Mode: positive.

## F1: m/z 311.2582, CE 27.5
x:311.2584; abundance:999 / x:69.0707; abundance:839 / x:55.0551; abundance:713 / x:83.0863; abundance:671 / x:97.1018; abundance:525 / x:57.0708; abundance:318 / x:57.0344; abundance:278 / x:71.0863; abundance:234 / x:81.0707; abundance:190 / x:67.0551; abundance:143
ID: Tentatively the lipid MG 16:1 (C19H36O4, [M+H-H2O]+).
Assigned peaks: 55.0551 C4H7+; 57.0344 C3H5O+; 57.0708 C4H9+; 67.0551 C5H7+; 69.0707 C5H9+; 71.0863 C5H11+; 81.0707 C6H9+; 83.0863 C6H11+; 97.1018 C7H13+; 311.2584 precursor

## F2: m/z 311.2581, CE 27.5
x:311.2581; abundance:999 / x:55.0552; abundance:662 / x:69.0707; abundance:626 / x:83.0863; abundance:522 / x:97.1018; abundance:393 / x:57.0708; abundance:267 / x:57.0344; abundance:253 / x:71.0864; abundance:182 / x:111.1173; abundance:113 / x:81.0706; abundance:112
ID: Tentatively the lipid MG 16:1 (C19H36O4, [M+H-H2O]+).
Assigned peaks: 55.0552 C4H7+; 57.0344 C3H5O+; 57.0708 C4H9+; 69.0707 C5H9+; 71.0864 C5H11+; 81.0706 C6H9+; 83.0863 C6H11+; 97.1018 C7H13+; 111.1173 C8H15+; 311.2581 precursor

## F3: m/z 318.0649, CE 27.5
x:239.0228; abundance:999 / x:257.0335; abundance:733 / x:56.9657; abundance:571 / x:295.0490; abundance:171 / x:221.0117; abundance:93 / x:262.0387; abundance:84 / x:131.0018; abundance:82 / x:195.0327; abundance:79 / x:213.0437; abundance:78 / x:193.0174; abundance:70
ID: Reads as calcium adduct ion (CaC14H16NO5+).

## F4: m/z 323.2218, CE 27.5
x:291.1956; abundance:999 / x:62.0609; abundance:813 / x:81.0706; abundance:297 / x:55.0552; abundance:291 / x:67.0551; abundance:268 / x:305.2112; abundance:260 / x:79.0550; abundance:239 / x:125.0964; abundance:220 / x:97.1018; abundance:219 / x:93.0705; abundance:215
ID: Tentatively the lipid FA 18:4;O2 methyl ester (C19H30O4, [M+H]+).
Assigned peaks: 55.0552 C4H7+; 67.0551 C5H7+; 79.0550 C6H7+; 81.0706 C6H9+; 93.0705 C7H9+; 97.1018 C7H13+; 125.0964 C8H13O+; 291.1956 C18H27O3+ (CH4O lost); 305.2112 C19H29O3+ (H2O lost)

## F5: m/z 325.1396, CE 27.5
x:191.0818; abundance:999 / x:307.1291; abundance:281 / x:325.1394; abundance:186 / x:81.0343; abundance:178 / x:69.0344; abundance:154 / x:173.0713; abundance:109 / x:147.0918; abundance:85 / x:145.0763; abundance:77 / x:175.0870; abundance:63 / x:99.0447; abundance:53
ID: [M+H]+ of C15H20N2O6, probably Quinoxalinedione + 2Methyl +, Cc1cc2[nH]c(=O)c(=O)n(CC(O)C(O)C(O)CO)c2cc1C. Likely class: Diazanaphthalenes.
Structure candidates for C15H20N2O6 [M+H]+, most likely first: Quinoxalinedione + 2Methyl +, Cc1cc2[nH]c(=O)c(=O)n(CC(O)C(O)C(O)CO)c2cc1C 0.84; none of these 0.16
Assigned peaks: 69.0344 C4H5O+; 81.0343 C5H5O+; 99.0447 C5H7O2+; 145.0763 C9H9N2+; 147.0918 C9H11N2+; 173.0713 C10H9N2O+; 175.0870 C10H11N2O+; 191.0818 C10H11N2O2+; 307.1291 C15H19N2O5+ (H2O lost); 325.1394 precursor

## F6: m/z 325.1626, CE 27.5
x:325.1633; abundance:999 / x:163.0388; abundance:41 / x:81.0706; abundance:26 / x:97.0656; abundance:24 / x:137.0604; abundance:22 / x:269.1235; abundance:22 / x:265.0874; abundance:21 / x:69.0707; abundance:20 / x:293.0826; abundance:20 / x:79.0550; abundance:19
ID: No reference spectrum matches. No confident formula.

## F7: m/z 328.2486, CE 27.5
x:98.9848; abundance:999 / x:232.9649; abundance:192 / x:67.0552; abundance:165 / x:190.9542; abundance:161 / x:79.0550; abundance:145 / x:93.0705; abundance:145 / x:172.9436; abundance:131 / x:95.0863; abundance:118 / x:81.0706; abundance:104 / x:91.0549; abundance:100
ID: C18H34NO4+; most likely C18H30O4 as [M+NH4]+. No structure assigned. Some main peaks are unassigned, so the spectrum may be mixed.

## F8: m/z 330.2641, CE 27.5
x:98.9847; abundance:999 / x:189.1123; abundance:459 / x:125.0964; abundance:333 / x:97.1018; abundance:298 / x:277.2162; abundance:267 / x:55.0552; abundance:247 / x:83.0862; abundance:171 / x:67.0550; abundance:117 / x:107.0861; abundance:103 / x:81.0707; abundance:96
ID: C18H36NO4+; most likely C18H32O4 as [M+NH4]+. No structure assigned.
Assigned peaks: 55.0552 C4H7+; 67.0550 C5H7+; 81.0707 C6H9+; 83.0862 C6H11+; 97.1018 C7H13+; 107.0861 C8H11+; 125.0964 C8H13O+; 189.1123 C9H17O4+; 277.2162 C18H29O2+ (2 H2O + NH3 lost)

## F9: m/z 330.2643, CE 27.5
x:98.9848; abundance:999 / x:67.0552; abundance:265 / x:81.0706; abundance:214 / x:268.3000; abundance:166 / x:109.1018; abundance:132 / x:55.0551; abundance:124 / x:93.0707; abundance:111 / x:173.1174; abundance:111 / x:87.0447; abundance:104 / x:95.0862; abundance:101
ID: C18H36NO4+; most likely C18H32O4 as [M+NH4]+. No structure assigned.

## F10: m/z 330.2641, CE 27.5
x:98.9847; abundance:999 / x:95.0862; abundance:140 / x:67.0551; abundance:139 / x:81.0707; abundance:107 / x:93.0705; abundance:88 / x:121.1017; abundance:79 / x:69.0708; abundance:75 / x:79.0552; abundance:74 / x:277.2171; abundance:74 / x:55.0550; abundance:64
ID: C18H36NO4+; most likely C18H32O4 as [M+NH4]+. No structure assigned. Some main peaks are unassigned, so the spectrum may be mixed.

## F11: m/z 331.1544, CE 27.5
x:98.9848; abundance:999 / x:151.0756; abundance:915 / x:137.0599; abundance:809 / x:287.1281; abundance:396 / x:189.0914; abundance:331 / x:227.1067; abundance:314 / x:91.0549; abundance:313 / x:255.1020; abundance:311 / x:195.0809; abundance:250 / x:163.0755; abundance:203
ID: C19H23O5+; most likely C19H22O5 as [M+H]+. No structure assigned.
Assigned peaks: 91.0549 C7H7+; 137.0599 C8H9O2+; 151.0756 C9H11O2+; 163.0755 C10H11O2+; 189.0914 C12H13O2+; 195.0809 C14H11O+; 227.1067 C15H15O2+; 255.1020 C16H15O3+ (C3H8O2 lost); 287.1281 C17H19O4+ (C2H4O lost)

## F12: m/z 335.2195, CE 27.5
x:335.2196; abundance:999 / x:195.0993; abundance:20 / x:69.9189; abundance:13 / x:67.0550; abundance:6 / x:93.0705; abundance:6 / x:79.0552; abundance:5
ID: C18H32NaO4+; most likely C18H32O4 as [M+Na]+. No structure assigned.
Assigned peaks: 67.0550 C5H7+; 79.0552 C6H7+; 93.0705 C7H9+; 195.0993 C9H16NaO3+; 335.2196 precursor

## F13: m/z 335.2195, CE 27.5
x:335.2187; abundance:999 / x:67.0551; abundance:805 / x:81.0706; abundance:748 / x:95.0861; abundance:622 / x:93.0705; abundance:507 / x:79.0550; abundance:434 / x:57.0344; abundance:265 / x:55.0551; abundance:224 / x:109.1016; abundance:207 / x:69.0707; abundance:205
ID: C18H32NaO4+; most likely C18H32O4 as [M+Na]+. No structure assigned.
Assigned peaks: 55.0551 C4H7+; 57.0344 C3H5O+; 67.0551 C5H7+; 69.0707 C5H9+; 79.0550 C6H7+; 81.0706 C6H9+; 93.0705 C7H9+; 95.0861 C7H11+; 109.1016 C8H13+; 335.2187 precursor

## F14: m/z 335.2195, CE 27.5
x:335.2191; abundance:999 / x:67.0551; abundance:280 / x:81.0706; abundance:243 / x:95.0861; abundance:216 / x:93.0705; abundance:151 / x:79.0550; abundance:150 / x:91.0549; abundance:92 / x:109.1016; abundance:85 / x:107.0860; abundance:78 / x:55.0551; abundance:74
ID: C18H32NaO4+; most likely C18H32O4 as [M+Na]+. No structure assigned.
Assigned peaks: 55.0551 C4H7+; 67.0551 C5H7+; 79.0550 C6H7+; 81.0706 C6H9+; 91.0549 C7H7+; 93.0705 C7H9+; 95.0861 C7H11+; 107.0860 C8H11+; 109.1016 C8H13+; 335.2191 precursor

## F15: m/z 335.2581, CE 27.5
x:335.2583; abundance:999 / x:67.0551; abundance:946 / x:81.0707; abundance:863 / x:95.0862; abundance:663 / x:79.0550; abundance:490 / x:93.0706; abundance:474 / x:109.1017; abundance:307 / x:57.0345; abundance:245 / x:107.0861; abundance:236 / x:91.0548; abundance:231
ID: Tentatively the lipid MG 18:3 (C21H36O4, [M+H-H2O]+).
Assigned peaks: 57.0345 C3H5O+; 67.0551 C5H7+; 79.0550 C6H7+; 81.0707 C6H9+; 91.0548 C7H7+; 93.0706 C7H9+; 95.0862 C7H11+; 107.0861 C8H11+; 109.1017 C8H13+; 335.2583 precursor

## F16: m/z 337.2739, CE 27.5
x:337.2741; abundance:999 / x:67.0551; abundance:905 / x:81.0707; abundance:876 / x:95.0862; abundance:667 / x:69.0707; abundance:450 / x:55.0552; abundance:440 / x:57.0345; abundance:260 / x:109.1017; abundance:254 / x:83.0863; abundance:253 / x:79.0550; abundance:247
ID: Likely the lipid MG 18:2 (C21H38O4, [M+H-H2O]+).
Assigned peaks: 55.0552 C4H7+; 57.0345 C3H5O+; 67.0551 C5H7+; 69.0707 C5H9+; 79.0550 C6H7+; 81.0707 C6H9+; 83.0863 C6H11+; 95.0862 C7H11+; 109.1017 C8H13+; 337.2741 precursor

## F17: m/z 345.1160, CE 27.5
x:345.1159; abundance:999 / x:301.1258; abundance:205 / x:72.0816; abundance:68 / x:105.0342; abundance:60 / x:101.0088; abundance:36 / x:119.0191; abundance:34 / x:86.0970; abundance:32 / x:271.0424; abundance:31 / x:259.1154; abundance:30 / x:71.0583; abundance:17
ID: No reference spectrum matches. No confident formula. Mass differences fit CO2 to 301.1258, C3H2O3 to 259.1154. Small ions: 86.0970 C5H12N+. Possible markers: 86.0970 (leucine or isoleucine immonium).

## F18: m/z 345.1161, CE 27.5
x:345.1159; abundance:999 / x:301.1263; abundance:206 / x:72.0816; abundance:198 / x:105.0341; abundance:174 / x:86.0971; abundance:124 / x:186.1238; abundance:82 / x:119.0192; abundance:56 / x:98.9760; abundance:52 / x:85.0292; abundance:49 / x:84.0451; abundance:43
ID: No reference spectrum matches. No confident formula. Mass differences fit CO2 to 301.1263. Small ions: 86.0971 C5H12N+. Possible markers: 86.0971 (leucine or isoleucine immonium).

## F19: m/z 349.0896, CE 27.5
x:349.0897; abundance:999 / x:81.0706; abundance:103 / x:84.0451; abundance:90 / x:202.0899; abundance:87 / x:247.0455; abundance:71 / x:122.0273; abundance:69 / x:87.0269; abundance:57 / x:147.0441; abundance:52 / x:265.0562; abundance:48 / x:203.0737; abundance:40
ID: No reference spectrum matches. No confident formula.

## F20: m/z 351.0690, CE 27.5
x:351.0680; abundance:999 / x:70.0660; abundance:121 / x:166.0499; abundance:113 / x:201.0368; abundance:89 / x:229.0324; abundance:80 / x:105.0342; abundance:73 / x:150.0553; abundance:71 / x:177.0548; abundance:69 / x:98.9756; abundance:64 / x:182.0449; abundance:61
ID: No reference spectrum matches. No confident formula. Small ions: 166.0499 C8H8NO3+.

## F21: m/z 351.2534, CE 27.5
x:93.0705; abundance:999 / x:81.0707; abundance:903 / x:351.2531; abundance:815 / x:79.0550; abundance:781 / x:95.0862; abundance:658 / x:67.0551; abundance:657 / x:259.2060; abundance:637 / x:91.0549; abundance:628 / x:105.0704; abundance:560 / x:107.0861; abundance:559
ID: C21H35O4+; most likely C21H34O4 as [M+H]+. No structure assigned.
Assigned peaks: 67.0551 C5H7+; 79.0550 C6H7+; 81.0707 C6H9+; 91.0549 C7H7+; 93.0705 C7H9+; 95.0862 C7H11+; 105.0704 C8H9+; 107.0861 C8H11+; 259.2060 C18H27O+ (C3H8O3 lost); 351.2531 precursor

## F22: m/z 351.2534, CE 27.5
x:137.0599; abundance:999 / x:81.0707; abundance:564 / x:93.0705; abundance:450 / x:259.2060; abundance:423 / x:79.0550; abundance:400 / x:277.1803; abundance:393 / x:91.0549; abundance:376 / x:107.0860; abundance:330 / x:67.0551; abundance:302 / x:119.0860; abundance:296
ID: Tentatively the lipid MG 18:4 (C21H34O4, [M+H]+).
Assigned peaks: 67.0551 C5H7+; 79.0550 C6H7+; 81.0707 C6H9+; 91.0549 C7H7+; 93.0705 C7H9+; 107.0860 C8H11+; 119.0860 C9H11+; 137.0599 C8H9O2+; 259.2060 C18H27O+ (C3H8O3 lost); 277.1803 C17H25O3+ (C4H10O lost)

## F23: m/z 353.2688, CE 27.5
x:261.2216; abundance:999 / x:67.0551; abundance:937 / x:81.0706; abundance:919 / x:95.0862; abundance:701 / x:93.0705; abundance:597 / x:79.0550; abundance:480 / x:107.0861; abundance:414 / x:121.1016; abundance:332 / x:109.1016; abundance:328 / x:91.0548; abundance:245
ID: Tentatively the lipid MG 18:3 (C21H36O4, [M+H]+).
Assigned peaks: 67.0551 C5H7+; 79.0550 C6H7+; 81.0706 C6H9+; 91.0548 C7H7+; 93.0705 C7H9+; 95.0862 C7H11+; 107.0861 C8H11+; 109.1016 C8H13+; 121.1016 C9H13+; 261.2216 C18H29O+ (C3H8O3 lost)

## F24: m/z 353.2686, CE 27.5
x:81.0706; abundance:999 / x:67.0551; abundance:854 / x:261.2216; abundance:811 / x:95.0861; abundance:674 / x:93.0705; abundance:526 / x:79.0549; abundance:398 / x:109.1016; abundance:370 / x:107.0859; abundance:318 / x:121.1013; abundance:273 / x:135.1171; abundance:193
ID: Tentatively the lipid MG 18:3 (C21H36O4, [M+H]+).
Assigned peaks: 67.0551 C5H7+; 79.0549 C6H7+; 81.0706 C6H9+; 93.0705 C7H9+; 95.0861 C7H11+; 107.0859 C8H11+; 109.1016 C8H13+; 121.1013 C9H13+; 135.1171 C10H15+; 261.2216 C18H29O+ (C3H8O3 lost)

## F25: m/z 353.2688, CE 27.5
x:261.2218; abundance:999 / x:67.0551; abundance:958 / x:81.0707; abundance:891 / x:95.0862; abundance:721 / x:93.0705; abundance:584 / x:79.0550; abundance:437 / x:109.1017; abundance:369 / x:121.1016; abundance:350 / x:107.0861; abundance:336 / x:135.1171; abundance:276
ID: Tentatively the lipid MG 18:3 (C21H36O4, [M+H]+).
Assigned peaks: 67.0551 C5H7+; 79.0550 C6H7+; 81.0707 C6H9+; 93.0705 C7H9+; 95.0862 C7H11+; 107.0861 C8H11+; 109.1017 C8H13+; 121.1016 C9H13+; 135.1171 C10H15+; 261.2218 C18H29O+ (C3H8O3 lost)

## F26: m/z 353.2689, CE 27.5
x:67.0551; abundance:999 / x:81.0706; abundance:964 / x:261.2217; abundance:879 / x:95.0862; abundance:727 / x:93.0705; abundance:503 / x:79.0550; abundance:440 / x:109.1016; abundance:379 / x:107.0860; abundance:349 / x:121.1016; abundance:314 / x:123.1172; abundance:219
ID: Tentatively the lipid MG 18:3 (C21H36O4, [M+H]+).
Assigned peaks: 67.0551 C5H7+; 79.0550 C6H7+; 81.0706 C6H9+; 93.0705 C7H9+; 95.0862 C7H11+; 107.0860 C8H11+; 109.1016 C8H13+; 121.1016 C9H13+; 123.1172 C9H15+; 261.2217 C18H29O+ (C3H8O3 lost)

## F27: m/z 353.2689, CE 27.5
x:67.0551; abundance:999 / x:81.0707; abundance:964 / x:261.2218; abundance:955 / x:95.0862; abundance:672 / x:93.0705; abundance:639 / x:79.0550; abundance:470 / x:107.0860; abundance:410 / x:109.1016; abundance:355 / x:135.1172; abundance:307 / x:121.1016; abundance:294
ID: Tentatively the lipid MG 18:3 (C21H36O4, [M+H]+).
Assigned peaks: 67.0551 C5H7+; 79.0550 C6H7+; 81.0707 C6H9+; 93.0705 C7H9+; 95.0862 C7H11+; 107.0860 C8H11+; 109.1016 C8H13+; 121.1016 C9H13+; 135.1172 C10H15+; 261.2218 C18H29O+ (C3H8O3 lost)

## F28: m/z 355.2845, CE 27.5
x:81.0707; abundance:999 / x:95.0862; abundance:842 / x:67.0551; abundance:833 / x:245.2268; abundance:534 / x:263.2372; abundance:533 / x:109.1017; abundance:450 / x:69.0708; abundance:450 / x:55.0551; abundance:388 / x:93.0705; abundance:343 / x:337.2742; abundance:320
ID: C21H39O4+; most likely C21H38O4 as [M+H]+. No structure assigned.
Assigned peaks: 55.0551 C4H7+; 67.0551 C5H7+; 69.0708 C5H9+; 81.0707 C6H9+; 93.0705 C7H9+; 95.0862 C7H11+; 109.1017 C8H13+; 245.2268 C18H29+; 263.2372 C18H31O+ (C3H8O3 lost); 337.2742 C21H37O3+ (H2O lost)

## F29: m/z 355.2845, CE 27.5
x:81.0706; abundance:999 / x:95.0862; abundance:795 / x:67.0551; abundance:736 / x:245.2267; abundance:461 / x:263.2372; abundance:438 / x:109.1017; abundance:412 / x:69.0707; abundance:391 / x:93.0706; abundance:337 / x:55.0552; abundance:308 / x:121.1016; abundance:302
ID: C21H39O4+; most likely C21H38O4 as [M+H]+. No structure assigned.
Assigned peaks: 55.0552 C4H7+; 67.0551 C5H7+; 69.0707 C5H9+; 81.0706 C6H9+; 93.0706 C7H9+; 95.0862 C7H11+; 109.1017 C8H13+; 121.1016 C9H13+; 245.2267 C18H29+; 263.2372 C18H31O+ (C3H8O3 lost)

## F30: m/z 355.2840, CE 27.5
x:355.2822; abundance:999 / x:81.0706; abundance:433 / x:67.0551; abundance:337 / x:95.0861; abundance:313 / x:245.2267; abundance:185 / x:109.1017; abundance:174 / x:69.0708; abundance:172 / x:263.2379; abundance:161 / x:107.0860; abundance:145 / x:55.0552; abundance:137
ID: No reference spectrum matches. No confident formula. Small ions: 109.1017 C8H13+, 107.0860 C8H11+, 95.0861 C7H11+.

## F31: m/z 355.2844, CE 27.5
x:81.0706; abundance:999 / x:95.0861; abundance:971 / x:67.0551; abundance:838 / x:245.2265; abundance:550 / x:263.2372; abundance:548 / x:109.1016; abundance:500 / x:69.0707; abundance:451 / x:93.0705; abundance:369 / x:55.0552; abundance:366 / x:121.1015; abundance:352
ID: C21H39O4+; most likely C21H38O4 as [M+H]+. No structure assigned.
Assigned peaks: 55.0552 C4H7+; 67.0551 C5H7+; 69.0707 C5H9+; 81.0706 C6H9+; 93.0705 C7H9+; 95.0861 C7H11+; 109.1016 C8H13+; 121.1015 C9H13+; 245.2265 C18H29+; 263.2372 C18H31O+ (C3H8O3 lost)

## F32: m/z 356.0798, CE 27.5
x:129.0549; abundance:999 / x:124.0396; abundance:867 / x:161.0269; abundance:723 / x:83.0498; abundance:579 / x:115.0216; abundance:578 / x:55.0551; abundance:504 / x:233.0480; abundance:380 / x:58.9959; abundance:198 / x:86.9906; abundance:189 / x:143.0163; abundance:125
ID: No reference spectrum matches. Candidate ion formulas, none certain: C15H18NO7S+ 0.64. Assuming C15H18NO7S+: assigned ions: 233.0480 C9H13O5S+, 161.0269 C6H9O3S+, 143.0163 C6H7O2S+, 129.0549 C6H9O3+, 124.0396 C6H6NO2+, 115.0216 C5H7OS+, 86.9906 C3H3OS+, 83.0498 C5H7O+, 58.9959 C2H3S+, 55.0551 C4H7+.

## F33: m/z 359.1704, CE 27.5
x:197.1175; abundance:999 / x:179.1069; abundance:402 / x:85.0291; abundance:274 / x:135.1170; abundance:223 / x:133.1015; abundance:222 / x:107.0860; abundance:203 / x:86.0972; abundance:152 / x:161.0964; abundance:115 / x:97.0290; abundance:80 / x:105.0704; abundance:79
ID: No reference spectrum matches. No confident formula. Mass differences fit C6H10O5 to 197.1175, C6H12O6 to 179.1069. Small ions: 135.1170 C10H15+, 133.1015 C10H13+, 107.0860 C8H11+, 105.0704 C8H9+, 97.0290 C5H5O2+.

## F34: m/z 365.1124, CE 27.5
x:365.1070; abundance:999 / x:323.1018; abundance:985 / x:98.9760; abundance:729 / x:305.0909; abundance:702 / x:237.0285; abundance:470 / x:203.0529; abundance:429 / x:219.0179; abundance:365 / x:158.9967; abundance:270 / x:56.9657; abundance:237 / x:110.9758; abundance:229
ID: Reads as calcium adduct ion (CaC13H25O9+).

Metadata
Study organism: Juncus setchuensis
Mass spectrometer: Q Exactive
Title: Reference metabolome of Juncus setchuensis, several tissues, redundant spectra removed
